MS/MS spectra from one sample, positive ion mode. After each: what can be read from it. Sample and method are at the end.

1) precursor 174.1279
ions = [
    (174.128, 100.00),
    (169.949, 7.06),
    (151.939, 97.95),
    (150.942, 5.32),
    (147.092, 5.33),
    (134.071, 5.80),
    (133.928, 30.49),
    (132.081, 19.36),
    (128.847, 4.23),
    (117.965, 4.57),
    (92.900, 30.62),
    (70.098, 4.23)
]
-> Ion formula probably C12H16N+. Retention time: 440 s.

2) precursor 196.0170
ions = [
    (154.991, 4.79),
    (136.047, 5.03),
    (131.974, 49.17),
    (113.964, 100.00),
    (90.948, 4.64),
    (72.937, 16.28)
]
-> Reads as inorganic or metal-containing ion. Retention time: 430 s.

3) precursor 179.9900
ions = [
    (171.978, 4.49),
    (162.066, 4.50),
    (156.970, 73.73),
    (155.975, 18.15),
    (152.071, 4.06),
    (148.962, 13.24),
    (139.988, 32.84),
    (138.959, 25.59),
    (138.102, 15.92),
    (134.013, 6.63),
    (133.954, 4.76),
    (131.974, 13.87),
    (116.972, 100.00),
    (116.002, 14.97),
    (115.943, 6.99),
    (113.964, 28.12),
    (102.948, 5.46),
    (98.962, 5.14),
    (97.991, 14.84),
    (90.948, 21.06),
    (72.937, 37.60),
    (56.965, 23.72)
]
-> Reads as inorganic or metal-containing ion. Retention time: 428 s.

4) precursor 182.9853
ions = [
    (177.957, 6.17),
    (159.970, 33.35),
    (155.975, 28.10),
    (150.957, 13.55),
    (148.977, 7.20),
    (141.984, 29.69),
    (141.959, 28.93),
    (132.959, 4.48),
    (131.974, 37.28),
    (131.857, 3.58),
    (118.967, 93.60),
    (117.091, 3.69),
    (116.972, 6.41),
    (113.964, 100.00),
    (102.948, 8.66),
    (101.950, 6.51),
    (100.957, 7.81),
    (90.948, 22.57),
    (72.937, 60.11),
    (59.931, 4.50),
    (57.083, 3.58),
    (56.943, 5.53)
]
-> Reads as inorganic or metal-containing ion. Retention time: 427 s.

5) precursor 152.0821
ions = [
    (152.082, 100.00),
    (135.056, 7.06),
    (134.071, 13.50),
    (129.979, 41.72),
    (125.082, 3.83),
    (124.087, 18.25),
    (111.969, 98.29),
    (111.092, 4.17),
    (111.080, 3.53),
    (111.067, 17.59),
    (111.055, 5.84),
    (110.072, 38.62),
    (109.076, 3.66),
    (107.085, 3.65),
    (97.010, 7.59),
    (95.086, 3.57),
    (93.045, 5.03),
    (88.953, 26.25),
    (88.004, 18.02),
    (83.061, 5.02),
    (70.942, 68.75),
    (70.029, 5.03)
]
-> Ion formula probably C7H10N3O+. A better scan would help confirm this. Retention time: 436 s.

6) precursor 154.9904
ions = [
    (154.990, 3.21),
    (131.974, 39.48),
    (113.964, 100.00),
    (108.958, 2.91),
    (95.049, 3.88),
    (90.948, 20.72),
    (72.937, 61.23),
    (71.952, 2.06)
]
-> Reads as inorganic or metal-containing ion. Retention time: 417 s.

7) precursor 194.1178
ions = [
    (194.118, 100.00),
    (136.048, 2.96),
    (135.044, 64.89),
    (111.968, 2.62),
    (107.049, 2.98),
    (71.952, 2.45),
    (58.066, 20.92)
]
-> Assigned ions: 135.044 C8H7O2+, 107.049 C7H7O+, 58.066 C3H8N+. [M]+ of C11H16NO2; best candidate, uncertain: (4-carboxyphenyl)methyl-trimethylazanium, C[N+](C)(C)Cc1ccc(C(=O)O)cc1. Retention time: 433 s.
Structure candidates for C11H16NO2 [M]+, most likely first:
- 0.58 (4-carboxyphenyl)methyl-trimethylazanium, C[N+](C)(C)Cc1ccc(C(=O)O)cc1
- 0.06 (3-carboxyphenyl)methyl-trimethylazanium, C[N+](C)(C)Cc1cccc(C(=O)O)c1
- 0.36 other

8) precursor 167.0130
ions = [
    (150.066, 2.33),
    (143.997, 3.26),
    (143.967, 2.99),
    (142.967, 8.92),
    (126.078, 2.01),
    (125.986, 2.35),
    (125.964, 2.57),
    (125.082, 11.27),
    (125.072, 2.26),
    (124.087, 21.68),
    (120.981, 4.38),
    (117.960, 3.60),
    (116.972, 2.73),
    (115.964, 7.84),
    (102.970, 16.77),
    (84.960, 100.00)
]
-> Reads as inorganic or metal-containing ion. Retention time: 430 s.

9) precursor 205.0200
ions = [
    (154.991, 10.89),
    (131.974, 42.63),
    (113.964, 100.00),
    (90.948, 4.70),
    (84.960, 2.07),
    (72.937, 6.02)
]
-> Reads as inorganic or metal-containing ion. Retention time: 435 s.

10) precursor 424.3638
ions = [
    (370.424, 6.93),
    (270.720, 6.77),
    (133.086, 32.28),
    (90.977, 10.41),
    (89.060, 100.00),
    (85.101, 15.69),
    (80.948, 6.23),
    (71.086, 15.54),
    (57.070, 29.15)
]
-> Fragments: 85.101 C6H13+, 57.070 C4H9+. Tentatively Laureth-5, CCCCCCCCCCCCOCCOCCOCCOCCOCCO or a related isomer (C22H46O6, [M+NH4]+). Likely class: Organooxygen compounds. Retention time: 428 s.
Structure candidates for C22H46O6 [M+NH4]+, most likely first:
- 0.66 Laureth-5, CCCCCCCCCCCCOCCOCCOCCOCCOCCO
- 0.07 CCCCCC(C)CCCCCOCCOCCOCCOCCOCCO
- 0.06 CCCCCCCCC(C)CCOCCOCCOCCOCCOCCO
- 0.03 CCCCCCC(C)CCCCOCCOCCOCCOCCOCCO
- 0.18 other

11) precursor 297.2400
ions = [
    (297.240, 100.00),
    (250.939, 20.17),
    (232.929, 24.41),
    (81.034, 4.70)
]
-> Reads as inorganic or metal-containing ion. A better scan would help confirm this. Retention time: 431 s.

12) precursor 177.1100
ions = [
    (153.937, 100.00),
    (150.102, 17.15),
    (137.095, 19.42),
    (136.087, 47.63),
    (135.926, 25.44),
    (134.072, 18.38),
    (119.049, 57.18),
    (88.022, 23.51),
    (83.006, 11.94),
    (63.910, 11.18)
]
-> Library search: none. Formula: undetermined. Retention time: 439 s.

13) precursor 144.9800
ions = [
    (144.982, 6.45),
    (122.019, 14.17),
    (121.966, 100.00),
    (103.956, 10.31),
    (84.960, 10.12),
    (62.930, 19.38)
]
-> Reads as inorganic or metal-containing ion. Retention time: 426 s.

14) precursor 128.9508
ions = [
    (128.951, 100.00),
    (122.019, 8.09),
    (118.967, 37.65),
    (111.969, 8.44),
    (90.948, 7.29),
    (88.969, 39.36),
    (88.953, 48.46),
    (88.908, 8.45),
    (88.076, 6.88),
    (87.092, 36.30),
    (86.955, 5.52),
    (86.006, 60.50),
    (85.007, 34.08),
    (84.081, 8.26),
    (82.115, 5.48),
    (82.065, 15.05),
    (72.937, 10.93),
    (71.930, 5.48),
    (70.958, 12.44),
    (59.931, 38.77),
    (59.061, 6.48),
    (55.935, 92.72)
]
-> Reads as inorganic or metal-containing ion. Retention time: 431 s.

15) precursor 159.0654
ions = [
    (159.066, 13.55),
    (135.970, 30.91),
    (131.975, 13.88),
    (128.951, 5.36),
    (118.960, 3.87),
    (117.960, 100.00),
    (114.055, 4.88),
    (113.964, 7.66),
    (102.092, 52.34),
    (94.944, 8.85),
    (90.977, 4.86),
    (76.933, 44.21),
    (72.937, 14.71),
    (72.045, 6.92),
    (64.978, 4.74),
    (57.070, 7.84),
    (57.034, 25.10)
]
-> Ion formula probably C7H11O4+. A better scan would help confirm this. Much of the strong signal is not assigned to this ion. Retention time: 426 s.

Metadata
Mass spectrometer: Q Exactive
Run type: blank
Project: SEED - Saliva Dataset
